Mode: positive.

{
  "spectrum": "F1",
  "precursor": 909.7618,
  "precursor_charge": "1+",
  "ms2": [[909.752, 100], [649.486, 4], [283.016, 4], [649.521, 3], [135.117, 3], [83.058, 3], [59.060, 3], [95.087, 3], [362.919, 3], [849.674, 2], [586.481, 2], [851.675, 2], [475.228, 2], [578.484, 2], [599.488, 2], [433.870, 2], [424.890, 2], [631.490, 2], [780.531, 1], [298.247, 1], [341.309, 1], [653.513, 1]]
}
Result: Small ions: 135.117 C10H15+, 59.060 C2H7N2+.

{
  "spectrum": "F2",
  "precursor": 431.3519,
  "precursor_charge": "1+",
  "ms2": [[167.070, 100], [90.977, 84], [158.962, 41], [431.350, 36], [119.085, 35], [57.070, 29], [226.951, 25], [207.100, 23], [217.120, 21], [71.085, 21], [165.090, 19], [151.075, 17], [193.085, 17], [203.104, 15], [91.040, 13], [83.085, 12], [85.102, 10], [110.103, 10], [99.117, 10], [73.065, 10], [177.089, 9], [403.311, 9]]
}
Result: Ion formula probably C28H47O3+. (p = 0.68).
Peak formulas, by exact mass: 57.070: C4H9+; 71.085: C5H11+; 73.065: C4H9O+; 83.085: C6H11+; 85.102: C6H13+; 99.117: C7H15+; 119.085: C9H11+; 151.075: C9H11O2+; 167.070: C9H11O3+; 193.085: C11H13O3+; 431.350: C28H47O3+ (precursor)
Ranked candidates for C28H46O3 [M+H]+: CC(=CCC1=C(O)C(C)=C(C)C(=O)C1=O)CCCC(C)CCCC(C)CCCC(C)C (0.28); CC1=C(C)C2=C(CCC(C)(CCCC(C)CCCC(C)CCCC(C)C)O2)C(=O)C1=O (0.16); COC1=C(CC=C(C)CCCC(C)CCCC(C)CCCC(C)C)C(=O)C(C)=CC1=O (0.04); none of these (0.52)

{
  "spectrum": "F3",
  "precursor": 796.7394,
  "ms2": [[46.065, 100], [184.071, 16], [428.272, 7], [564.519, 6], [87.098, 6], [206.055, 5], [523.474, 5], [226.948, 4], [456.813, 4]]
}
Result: Ion formula probably C49H98NO6+. (p = 0.81).

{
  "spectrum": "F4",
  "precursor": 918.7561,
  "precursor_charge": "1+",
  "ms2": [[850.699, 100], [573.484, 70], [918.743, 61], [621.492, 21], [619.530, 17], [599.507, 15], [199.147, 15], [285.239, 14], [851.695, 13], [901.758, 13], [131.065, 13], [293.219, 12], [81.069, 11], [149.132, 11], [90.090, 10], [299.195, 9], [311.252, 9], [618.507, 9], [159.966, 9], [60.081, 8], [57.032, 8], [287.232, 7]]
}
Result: Ion formula probably C59H100NO6+. (p = 0.58).
Peak formulas, by exact mass: 81.069: C6H9+; 149.132: C11H17+; 199.147: C15H19+; 573.484: C37H65O4+; 599.507: C42H65NO+•; 618.507: C38H68NO5+; 619.530: C39H71O5+; 850.699: C55H94O6+•; 851.695: C54H93NO6+•; 918.743: C59H100NO6+ (precursor)

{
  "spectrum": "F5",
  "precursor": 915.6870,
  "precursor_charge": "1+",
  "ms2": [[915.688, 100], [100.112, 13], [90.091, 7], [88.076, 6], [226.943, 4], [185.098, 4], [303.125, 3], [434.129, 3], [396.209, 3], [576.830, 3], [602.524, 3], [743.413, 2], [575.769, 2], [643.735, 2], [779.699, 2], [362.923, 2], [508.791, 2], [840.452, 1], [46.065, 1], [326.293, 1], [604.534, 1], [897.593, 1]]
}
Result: Small ions: 100.112 C6H14N+, 90.091 C4H12NO+, 88.076 C4H10NO+, 46.065 C2H8N+.

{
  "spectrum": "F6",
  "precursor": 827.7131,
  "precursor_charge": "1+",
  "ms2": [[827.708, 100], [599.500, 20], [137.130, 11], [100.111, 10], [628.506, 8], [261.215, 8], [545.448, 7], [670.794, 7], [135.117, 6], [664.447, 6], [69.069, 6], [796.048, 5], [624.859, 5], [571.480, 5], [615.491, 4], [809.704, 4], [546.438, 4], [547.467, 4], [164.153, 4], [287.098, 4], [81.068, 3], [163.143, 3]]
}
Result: Ion formula probably C53H95O6+.

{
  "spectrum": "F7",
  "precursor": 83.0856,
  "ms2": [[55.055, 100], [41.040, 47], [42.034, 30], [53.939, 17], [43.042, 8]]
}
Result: Ion formula probably C6H11+. The call may need more than this one scan. (p = 0.77).
Peak formulas, by exact mass: 55.055: C4H7+ loss of C2H4

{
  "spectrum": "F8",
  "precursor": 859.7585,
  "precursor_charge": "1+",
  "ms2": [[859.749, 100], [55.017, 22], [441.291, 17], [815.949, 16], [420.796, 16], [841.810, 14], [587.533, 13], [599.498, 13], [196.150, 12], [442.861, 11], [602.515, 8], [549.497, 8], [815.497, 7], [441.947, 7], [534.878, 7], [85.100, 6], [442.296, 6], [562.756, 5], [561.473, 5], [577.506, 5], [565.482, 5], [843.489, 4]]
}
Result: Ion formula probably C54H100NO6+. The selected precursor is its M+1 isotope peak.

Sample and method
Organism: Homo sapiens
Mass spectrometer: 6545 Q-TOF LC/MS
Study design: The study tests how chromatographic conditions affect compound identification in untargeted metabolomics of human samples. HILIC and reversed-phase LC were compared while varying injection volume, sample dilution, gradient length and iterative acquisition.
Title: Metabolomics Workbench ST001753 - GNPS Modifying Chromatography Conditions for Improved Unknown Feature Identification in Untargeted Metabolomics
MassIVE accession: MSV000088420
